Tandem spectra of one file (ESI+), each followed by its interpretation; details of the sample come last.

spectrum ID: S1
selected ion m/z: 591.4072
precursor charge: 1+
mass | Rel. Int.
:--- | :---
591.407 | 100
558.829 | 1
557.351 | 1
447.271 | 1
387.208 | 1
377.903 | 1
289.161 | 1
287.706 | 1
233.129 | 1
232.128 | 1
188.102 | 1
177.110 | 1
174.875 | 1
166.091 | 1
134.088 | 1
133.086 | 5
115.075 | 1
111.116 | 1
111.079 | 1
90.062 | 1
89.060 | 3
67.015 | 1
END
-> Tentative composition C29H60NaO10+. A better scan would help confirm this. (p = 0.73). It comes off at 1222 s.
Fragment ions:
- m/z 591.407 precursor
- m/z 289.161 C12H26NaO6+
- m/z 133.086 C6H13O3+
- m/z 115.075 C6H11O2+
- m/z 111.116 C8H15+
- m/z 111.079 C5H12NaO+
- m/z 89.060 C4H9O2+
- m/z 67.015 C2H4NaO+
Chance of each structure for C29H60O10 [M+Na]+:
- CCCCCCCCCCCOCCOCCOCCOCCOCCOCCOCCOCCOCCO (24%)
- none of these (76%)

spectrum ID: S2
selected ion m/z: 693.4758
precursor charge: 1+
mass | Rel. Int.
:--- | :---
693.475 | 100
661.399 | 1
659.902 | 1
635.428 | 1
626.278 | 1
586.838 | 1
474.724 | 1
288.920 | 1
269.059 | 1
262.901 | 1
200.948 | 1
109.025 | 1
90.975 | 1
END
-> Tentative composition C34H70NaO12+. This ion alone may not settle the call. It comes off at 1223 s.

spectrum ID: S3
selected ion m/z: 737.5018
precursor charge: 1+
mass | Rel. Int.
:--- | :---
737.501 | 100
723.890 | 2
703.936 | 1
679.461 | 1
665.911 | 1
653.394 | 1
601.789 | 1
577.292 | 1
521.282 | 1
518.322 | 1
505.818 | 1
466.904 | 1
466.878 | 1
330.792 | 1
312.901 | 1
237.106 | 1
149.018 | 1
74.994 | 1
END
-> Tentative composition C36H74NaO13+. This ion alone may not settle the call. It comes off at 1223 s.

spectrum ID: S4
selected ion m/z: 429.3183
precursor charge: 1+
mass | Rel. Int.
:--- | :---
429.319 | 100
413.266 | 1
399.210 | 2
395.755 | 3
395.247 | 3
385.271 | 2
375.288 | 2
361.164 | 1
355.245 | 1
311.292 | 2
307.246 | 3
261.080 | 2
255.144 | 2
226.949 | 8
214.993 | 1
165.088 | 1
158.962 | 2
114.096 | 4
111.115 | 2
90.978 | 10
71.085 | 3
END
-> Mass differences fit 3 H2O to 375.288. Fragments with one fitting formula: 71.085 C5H11+. No formula scored well. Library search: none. It comes off at 1223 s.

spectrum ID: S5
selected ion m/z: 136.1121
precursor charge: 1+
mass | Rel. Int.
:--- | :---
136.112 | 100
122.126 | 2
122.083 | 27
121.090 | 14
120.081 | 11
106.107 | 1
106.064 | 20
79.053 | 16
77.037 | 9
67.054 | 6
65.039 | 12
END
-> The ion is C9H14N+. It comes off at 1223 s.

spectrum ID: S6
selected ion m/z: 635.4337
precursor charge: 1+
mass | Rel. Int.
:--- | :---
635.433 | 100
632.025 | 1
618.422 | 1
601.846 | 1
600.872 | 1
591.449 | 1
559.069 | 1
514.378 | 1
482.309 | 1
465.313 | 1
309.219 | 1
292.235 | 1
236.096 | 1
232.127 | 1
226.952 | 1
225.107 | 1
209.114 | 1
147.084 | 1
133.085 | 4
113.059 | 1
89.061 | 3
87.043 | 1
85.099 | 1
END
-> Tentative composition C31H64NaO11+. This ion alone may not settle the call. It comes off at 1225 s.

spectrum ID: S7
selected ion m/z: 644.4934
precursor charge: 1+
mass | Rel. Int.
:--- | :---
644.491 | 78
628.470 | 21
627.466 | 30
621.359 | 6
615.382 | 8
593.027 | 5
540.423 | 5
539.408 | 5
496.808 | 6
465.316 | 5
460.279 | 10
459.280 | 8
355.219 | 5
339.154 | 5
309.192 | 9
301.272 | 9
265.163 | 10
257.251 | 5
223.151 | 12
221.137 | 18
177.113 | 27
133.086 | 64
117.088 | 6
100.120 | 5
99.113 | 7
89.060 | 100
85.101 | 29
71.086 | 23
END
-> Likely CCCCCCCCCCCCOCCOCCOCCOCCOCCOCCOCCOCCOCCOCCO or a close isomer (C32H66O11, [M+NH4]+). Class: Organooxygen compounds. (p = 0.71). It comes off at 1226 s.
Fragment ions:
- m/z 644.491 precursor
- m/z 627.466 C32H67O11+ loss of NH3
- m/z 540.423 C31H58NO6+
- m/z 459.280 C20H43O11+
- m/z 301.272 C18H37O3+
- m/z 221.137 C10H21O5+
- m/z 133.086 C6H13O3+
- m/z 89.060 C4H9O2+
- m/z 85.101 C6H13+
- m/z 71.086 C5H11+
Chance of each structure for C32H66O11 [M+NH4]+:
- CCCCCCCCCCCCOCCOCCOCCOCCOCCOCCOCCOCCOCCOCCO (71%)
- CCCCCCOCCOCCOCCOCCOCCOCCOCCOCCOCCOCCOCCCCCC (4%)
- CCCCCCCOCCOCCOCCOCCOCCOCCOCCOCCOCCOCCOCCCCC (4%)
- none of these (21%)

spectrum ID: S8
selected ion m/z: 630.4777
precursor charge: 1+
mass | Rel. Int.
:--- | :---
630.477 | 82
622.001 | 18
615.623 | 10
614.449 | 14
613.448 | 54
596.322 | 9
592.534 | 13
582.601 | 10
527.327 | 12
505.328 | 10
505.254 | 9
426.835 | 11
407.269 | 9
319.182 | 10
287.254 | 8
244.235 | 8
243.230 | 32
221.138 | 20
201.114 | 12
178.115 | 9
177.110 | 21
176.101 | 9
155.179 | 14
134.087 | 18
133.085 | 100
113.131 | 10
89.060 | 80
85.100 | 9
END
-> Fragments with one fitting formula: 155.179 C11H23+, 89.060 C4H9O2+. No formula scored well. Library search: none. It comes off at 1226 s.

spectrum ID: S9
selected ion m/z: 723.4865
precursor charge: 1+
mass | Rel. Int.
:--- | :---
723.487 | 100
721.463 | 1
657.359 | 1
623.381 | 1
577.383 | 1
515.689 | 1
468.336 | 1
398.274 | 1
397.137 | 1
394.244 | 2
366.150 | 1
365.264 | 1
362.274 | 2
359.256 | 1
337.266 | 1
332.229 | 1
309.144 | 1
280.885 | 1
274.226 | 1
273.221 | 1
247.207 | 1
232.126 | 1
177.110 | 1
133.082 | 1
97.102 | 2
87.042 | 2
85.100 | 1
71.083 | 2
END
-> Tentative composition C35H72NaO13+. This ion alone may not settle the call. It comes off at 1228 s.

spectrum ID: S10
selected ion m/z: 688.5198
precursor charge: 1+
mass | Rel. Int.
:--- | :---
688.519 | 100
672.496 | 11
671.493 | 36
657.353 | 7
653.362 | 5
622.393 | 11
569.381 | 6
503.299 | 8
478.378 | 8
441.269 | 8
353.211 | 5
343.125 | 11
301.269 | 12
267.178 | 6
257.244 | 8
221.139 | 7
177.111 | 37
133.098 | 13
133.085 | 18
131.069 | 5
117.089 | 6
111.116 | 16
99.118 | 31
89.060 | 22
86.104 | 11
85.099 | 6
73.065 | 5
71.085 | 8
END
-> Ion C34H74NO12+, likely [M+NH4]+ of C34H70O12; structure open. It comes off at 1228 s.

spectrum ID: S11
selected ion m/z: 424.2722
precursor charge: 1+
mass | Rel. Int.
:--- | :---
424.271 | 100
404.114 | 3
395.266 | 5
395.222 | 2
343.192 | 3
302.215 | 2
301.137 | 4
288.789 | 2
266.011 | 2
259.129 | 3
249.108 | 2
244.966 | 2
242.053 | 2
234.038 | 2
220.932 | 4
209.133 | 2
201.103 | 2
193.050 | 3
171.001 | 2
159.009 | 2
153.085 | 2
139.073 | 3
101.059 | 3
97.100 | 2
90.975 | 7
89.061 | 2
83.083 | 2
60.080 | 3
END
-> Fragments with one fitting formula: 97.100 C7H13+, 60.080 C3H10N+. No formula scored well. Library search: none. It comes off at 1231 s.

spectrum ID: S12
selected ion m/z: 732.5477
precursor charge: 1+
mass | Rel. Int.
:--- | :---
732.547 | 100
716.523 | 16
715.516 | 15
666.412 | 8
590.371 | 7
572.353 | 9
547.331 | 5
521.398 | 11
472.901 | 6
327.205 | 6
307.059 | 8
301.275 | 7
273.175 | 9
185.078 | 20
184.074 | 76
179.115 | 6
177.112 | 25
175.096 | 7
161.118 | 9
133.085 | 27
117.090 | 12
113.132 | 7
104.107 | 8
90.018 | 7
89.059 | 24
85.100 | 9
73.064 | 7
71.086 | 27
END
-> Fragments with one fitting formula: 161.118 C8H17O3+, 113.132 C8H17+, 104.107 C5H14NO+, 89.059 C4H9O2+, 71.086 C5H11+. No formula scored well. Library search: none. It comes off at 1231 s.

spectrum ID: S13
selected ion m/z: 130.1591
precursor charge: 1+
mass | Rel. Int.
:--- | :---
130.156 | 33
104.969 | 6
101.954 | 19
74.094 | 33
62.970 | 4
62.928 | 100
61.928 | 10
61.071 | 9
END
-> Tentative composition C8H20N+. Some main peaks are unassigned, so the spectrum may be mixed. It comes off at 1231 s.

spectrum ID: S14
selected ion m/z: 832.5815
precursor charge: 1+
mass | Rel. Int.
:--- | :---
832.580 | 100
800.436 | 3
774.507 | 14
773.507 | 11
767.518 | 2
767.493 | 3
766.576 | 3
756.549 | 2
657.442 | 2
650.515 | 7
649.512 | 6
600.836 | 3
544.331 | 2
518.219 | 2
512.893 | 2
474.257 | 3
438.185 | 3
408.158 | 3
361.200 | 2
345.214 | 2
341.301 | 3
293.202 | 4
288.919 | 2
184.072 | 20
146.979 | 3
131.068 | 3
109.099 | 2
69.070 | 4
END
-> Tentative composition C46H84NNaO8P+. Class: Glycerophospholipids. (p = 0.82). It comes off at 1234 s.
Fragment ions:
- m/z 832.580 precursor
- m/z 774.507 C42H74NNaO8P+ loss of C4H10
- m/z 773.507 C43H75NaO8P+ loss of C3H9N
- m/z 756.549 C40H80NNaO8P+ loss of C6H4
- m/z 544.331 C30H50NaO5P+•
- m/z 474.257 C21H42NNaO7P+
- m/z 69.070 C5H9+

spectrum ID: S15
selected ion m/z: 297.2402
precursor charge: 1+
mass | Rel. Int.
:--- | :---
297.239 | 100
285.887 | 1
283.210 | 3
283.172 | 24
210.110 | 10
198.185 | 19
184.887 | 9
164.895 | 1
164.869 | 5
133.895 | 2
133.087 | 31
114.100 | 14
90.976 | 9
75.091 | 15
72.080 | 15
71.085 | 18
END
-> Fragments with one fitting formula: 75.091 C3H11N2+, 72.080 C4H10N+, 71.085 C5H11+. No formula scored well. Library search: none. It comes off at 1236 s.

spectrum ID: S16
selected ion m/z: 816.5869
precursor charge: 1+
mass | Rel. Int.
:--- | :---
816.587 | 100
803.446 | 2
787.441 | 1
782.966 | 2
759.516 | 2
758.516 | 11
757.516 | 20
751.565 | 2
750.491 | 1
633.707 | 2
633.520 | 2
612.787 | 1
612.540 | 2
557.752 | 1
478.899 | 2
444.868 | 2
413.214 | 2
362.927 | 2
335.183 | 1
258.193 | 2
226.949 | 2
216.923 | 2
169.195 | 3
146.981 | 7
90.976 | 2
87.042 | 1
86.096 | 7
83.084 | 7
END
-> Ion C46H84NNaO7P+, likely [M+Na]+ of C46H84NO7P; structure open. It comes off at 1237 s.

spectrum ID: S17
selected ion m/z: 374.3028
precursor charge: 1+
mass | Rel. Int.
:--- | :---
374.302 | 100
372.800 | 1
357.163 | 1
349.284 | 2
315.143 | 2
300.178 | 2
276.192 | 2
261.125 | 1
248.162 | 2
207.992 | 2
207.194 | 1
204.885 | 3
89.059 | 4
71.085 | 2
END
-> Fragments with one fitting formula: 89.059 C4H9O2+, 71.085 C5H11+. No formula scored well. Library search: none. It comes off at 1239 s.

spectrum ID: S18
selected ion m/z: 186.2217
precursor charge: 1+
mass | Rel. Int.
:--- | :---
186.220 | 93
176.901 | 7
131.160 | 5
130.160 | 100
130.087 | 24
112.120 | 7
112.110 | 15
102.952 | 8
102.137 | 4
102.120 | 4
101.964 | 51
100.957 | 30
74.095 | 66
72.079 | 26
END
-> The ion is C12H28N+. A better scan would help confirm this. It comes off at 1239 s.

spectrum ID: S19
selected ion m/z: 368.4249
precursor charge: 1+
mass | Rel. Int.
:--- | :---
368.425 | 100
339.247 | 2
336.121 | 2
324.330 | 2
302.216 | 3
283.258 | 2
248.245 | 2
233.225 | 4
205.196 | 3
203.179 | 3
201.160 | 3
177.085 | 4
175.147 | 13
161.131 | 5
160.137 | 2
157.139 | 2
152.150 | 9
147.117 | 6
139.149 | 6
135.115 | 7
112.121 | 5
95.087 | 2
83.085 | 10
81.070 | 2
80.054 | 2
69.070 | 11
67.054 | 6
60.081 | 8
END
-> Tentative composition C25H54N+. It comes off at 1242 s.

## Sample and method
Organism or sample type: Homo sapiens
Acquired on: 6540 Q-TOF LC/MS
Time: 16 h
Treatment: IL-12/IL-18 plus anti-CD3/CD28
Material: MAIT cells (CD161+ TCR Va7.2+), intracellular extract
Title: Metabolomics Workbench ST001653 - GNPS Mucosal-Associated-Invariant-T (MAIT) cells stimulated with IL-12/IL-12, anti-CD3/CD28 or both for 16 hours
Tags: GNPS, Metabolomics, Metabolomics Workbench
